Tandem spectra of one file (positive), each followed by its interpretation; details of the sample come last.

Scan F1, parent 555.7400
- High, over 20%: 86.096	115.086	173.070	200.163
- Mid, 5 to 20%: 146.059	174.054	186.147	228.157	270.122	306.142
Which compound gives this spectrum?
Fragments with one fitting formula: 115.086 C5H11N2O+, 86.096 C5H12N+. Often a marker: 86.096 (leucine or isoleucine immonium); isomers are possible. No formula scored well. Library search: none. RT = 816 s

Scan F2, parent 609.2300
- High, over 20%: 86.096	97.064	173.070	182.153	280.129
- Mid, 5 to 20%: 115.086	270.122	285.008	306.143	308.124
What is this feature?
Fragments with one fitting formula: 115.086 C5H11N2O+, 97.064 C6H9O+, 86.096 C5H12N+. Often a marker: 86.096 (leucine or isoleucine immonium); isomers are possible. No formula scored well. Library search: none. RT = 820 s

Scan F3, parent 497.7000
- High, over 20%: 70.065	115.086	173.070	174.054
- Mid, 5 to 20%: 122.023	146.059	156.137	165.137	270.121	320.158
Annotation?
Fragments with one fitting formula: 165.137 C10H17N2+, 115.086 C5H11N2O+, 70.065 C4H8N+. Often a marker: 70.065 (proline immonium); isomers are possible. No formula scored well. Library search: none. RT = 822 s

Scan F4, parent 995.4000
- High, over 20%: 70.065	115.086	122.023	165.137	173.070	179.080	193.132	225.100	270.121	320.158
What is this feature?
Fragments with one fitting formula: 165.137 C10H17N2+, 115.086 C5H11N2O+, 70.065 C4H8N+. Often a marker: 70.065 (proline immonium); isomers are possible. No formula scored well. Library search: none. RT = 822 s

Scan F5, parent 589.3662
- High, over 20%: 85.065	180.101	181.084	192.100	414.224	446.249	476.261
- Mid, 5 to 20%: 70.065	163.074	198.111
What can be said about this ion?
Fragments with one fitting formula: 85.065 C5H9O+, 70.065 C4H8N+. Formula candidates: C29H53N2O10+, score 0.09. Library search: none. RT = 823 s

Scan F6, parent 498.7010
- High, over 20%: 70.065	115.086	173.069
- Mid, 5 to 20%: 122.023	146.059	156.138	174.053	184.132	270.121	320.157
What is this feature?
Fragments with one fitting formula: 156.138 C9H18NO+, 115.086 C5H11N2O+, 70.065 C4H8N+. Often a marker: 70.065 (proline immonium); isomers are possible. No formula scored well. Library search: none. RT = 823 s

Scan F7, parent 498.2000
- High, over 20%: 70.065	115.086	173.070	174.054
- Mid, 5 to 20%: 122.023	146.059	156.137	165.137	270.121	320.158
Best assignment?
Fragments with one fitting formula: 165.137 C10H17N2+, 156.137 C9H18NO+, 115.086 C5H11N2O+, 70.065 C4H8N+. Often a marker: 70.065 (proline immonium); isomers are possible. No formula scored well. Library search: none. RT = 824 s

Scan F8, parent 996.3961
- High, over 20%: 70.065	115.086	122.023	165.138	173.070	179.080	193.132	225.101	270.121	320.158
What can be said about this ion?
Fragments with one fitting formula: 165.138 C10H17N2+, 115.086 C5H11N2O+, 70.065 C4H8N+. Often a marker: 70.065 (proline immonium); isomers are possible. No formula scored well. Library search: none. RT = 825 s

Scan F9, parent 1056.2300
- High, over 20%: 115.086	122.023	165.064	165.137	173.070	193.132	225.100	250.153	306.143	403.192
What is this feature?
Fragments with one fitting formula: 165.137 C10H17N2+, 115.086 C5H11N2O+. No formula scored well. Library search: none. RT = 828 s

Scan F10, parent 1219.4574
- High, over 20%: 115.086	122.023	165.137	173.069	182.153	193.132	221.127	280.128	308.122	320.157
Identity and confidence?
Fragments with one fitting formula: 165.137 C10H17N2+, 115.086 C5H11N2O+. No formula scored well. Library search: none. RT = 829 s

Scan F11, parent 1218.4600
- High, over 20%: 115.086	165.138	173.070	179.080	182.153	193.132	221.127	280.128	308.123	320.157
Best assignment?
Fragments with one fitting formula: 165.138 C10H17N2+, 115.086 C5H11N2O+. No formula scored well. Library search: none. RT = 829 s

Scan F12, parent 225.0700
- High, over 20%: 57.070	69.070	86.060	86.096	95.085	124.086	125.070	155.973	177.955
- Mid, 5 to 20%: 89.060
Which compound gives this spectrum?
Fragments with one fitting formula: 125.070 C6H9N2O+, 95.085 C7H11+, 86.060 C4H8NO+, 69.070 C5H9+. No formula scored well. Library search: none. RT = 829 s

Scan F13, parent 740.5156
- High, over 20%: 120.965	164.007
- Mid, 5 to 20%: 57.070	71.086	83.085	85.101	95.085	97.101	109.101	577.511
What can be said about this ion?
Best ion formula, uncertain: C39H76NNaO8P+. Some main peaks are unassigned, so the spectrum may be mixed. RT = 830 s

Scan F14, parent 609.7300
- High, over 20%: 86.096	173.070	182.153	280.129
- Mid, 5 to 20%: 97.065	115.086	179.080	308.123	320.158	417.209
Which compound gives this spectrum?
Fragments with one fitting formula: 115.086 C5H11N2O+, 97.065 C6H9O+, 86.096 C5H12N+. Often a marker: 86.096 (leucine or isoleucine immonium); isomers are possible. No formula scored well. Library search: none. RT = 830 s

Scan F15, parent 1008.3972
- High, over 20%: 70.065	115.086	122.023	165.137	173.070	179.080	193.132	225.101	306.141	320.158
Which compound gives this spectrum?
Fragments with one fitting formula: 165.137 C10H17N2+, 115.086 C5H11N2O+, 70.065 C4H8N+. Often a marker: 70.065 (proline immonium); isomers are possible. No formula scored well. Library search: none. RT = 830 s

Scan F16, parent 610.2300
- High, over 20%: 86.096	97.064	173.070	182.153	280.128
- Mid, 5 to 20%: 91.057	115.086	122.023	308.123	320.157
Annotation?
Fragments with one fitting formula: 115.086 C5H11N2O+, 97.064 C6H9O+, 86.096 C5H12N+. Often a marker: 86.096 (leucine or isoleucine immonium); isomers are possible. No formula scored well. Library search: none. RT = 832 s

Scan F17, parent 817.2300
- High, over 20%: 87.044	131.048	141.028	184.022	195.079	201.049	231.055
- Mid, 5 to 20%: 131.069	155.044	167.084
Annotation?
Fragments with one fitting formula: 155.044 C6H7N2O3+, 87.044 C4H7O2+. No formula scored well. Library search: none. RT = 832 s

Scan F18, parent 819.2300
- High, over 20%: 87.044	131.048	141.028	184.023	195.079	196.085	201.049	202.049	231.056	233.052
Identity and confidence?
Fragments with one fitting formula: 87.044 C4H7O2+. No formula scored well. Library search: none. RT = 832 s

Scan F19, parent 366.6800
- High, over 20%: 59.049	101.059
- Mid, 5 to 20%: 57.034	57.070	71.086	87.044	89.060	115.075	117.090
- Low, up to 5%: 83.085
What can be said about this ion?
Fragments with one fitting formula: 117.090 C6H13O2+, 115.075 C6H11O2+, 101.059 C5H9O2+, 89.060 C4H9O2+, 87.044 C4H7O2+, 71.086 C5H11+, 59.049 C3H7O+. Often a marker: 89.060 (polyethylene glycol unit); isomers are possible. No formula scored well. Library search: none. RT = 833 s

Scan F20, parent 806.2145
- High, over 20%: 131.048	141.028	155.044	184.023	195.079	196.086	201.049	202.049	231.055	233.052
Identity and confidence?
Fragments with one fitting formula: 155.044 C6H7N2O3+, 141.028 C5H5N2O3+. No formula scored well. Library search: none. RT = 834 s

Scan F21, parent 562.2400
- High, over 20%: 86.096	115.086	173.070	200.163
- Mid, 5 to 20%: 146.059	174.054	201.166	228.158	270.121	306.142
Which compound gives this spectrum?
Fragments with one fitting formula: 115.086 C5H11N2O+, 86.096 C5H12N+. Often a marker: 86.096 (leucine or isoleucine immonium); isomers are possible. No formula scored well. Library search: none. RT = 835 s

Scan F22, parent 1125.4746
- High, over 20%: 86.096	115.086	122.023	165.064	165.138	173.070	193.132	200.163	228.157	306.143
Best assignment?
Fragments with one fitting formula: 165.138 C10H17N2+, 115.086 C5H11N2O+, 86.096 C5H12N+. Often a marker: 86.096 (leucine or isoleucine immonium); isomers are possible. No formula scored well. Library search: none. RT = 836 s

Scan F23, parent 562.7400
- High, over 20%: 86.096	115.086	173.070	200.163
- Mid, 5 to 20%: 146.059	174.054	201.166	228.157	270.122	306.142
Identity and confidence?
Fragments with one fitting formula: 115.086 C5H11N2O+, 86.096 C5H12N+. Often a marker: 86.096 (leucine or isoleucine immonium); isomers are possible. No formula scored well. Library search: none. RT = 836 s

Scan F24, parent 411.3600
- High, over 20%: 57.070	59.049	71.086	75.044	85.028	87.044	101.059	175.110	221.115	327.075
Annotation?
Fragments with one fitting formula: 101.059 C5H9O2+, 87.044 C4H7O2+, 85.028 C4H5O2+, 75.044 C3H7O2+, 71.086 C5H11+, 59.049 C3H7O+. No formula scored well. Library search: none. RT = 836 s

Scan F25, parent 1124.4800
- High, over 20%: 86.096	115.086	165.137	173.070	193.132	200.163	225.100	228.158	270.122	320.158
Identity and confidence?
Fragments with one fitting formula: 165.137 C10H17N2+, 115.086 C5H11N2O+, 86.096 C5H12N+. Often a marker: 86.096 (leucine or isoleucine immonium); isomers are possible. No formula scored well. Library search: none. RT = 837 s

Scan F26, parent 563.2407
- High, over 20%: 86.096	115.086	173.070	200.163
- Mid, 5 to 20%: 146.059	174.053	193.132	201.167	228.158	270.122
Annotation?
Fragments with one fitting formula: 115.086 C5H11N2O+, 86.096 C5H12N+. Often a marker: 86.096 (leucine or isoleucine immonium); isomers are possible. No formula scored well. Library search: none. RT = 838 s

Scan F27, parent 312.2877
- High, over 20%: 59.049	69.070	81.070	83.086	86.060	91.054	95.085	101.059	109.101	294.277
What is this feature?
Tentatively the lipid SPB 19:2;O2 (C19H37NO2, [M+H]+). RT = 843 s.
Peaks:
59.049 C3H7O+
69.070 C5H9+
81.070 C6H9+
83.086 C6H11+
86.060 C4H8NO+
91.054 C7H7+
95.085 C7H11+
101.059 C5H9O2+
109.101 C8H13+
294.277 C19H36NO+ (loss of H2O)

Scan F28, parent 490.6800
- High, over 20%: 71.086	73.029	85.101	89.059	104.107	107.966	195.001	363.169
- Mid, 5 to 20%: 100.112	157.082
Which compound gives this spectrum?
Fragments with one fitting formula: 104.107 C5H14NO+, 100.112 C6H14N+, 89.059 C4H9O2+, 85.101 C6H13+, 73.029 C3H5O2+, 71.086 C5H11+. Often a marker: 104.107 (choline), 89.059 (polyethylene glycol unit); isomers are possible. No formula scored well. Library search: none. RT = 844 s

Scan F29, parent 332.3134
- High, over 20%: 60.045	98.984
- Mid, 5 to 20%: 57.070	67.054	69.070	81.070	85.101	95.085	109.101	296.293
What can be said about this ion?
Best ion formula, uncertain: C19H42NO3+. RT = 845 s.
Peaks:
57.070 C4H9+
67.054 C5H7+
69.070 C5H9+
81.070 C6H9+
85.101 C6H13+
95.085 C7H11+
109.101 C8H13+
296.293 C19H38NO+ (loss of 2 H2O)

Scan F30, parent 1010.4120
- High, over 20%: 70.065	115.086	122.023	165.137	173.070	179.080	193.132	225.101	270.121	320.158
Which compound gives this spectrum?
Fragments with one fitting formula: 165.137 C10H17N2+, 115.086 C5H11N2O+, 70.065 C4H8N+. Often a marker: 70.065 (proline immonium); isomers are possible. No formula scored well. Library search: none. RT = 846 s

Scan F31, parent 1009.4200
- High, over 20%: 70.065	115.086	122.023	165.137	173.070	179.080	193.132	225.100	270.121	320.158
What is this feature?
Fragments with one fitting formula: 165.137 C10H17N2+, 115.086 C5H11N2O+, 70.065 C4H8N+. Often a marker: 70.065 (proline immonium); isomers are possible. No formula scored well. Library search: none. RT = 846 s

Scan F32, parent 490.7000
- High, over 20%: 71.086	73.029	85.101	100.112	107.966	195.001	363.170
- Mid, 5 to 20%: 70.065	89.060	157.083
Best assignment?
Fragments with one fitting formula: 100.112 C6H14N+, 89.060 C4H9O2+, 85.101 C6H13+, 73.029 C3H5O2+, 71.086 C5H11+, 70.065 C4H8N+. No formula scored well. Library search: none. RT = 846 s

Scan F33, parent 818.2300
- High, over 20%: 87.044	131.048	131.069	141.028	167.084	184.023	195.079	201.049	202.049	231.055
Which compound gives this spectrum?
Fragments with one fitting formula: 141.028 C5H5N2O3+, 87.044 C4H7O2+. No formula scored well. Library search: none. RT = 854 s

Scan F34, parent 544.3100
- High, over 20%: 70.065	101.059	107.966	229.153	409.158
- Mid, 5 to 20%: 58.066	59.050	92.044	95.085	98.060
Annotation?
Fragments with one fitting formula: 101.059 C5H9O2+, 98.060 C5H8NO+, 95.085 C7H11+, 70.065 C4H8N+. Often a marker: 70.065 (proline immonium); isomers are possible. No formula scored well. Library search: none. RT = 854 s

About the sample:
Organism: Theonella swinhoei
Instrument: Q Exactive
Run details: strain: yellow chemotype; material: whole sponge extract
Title: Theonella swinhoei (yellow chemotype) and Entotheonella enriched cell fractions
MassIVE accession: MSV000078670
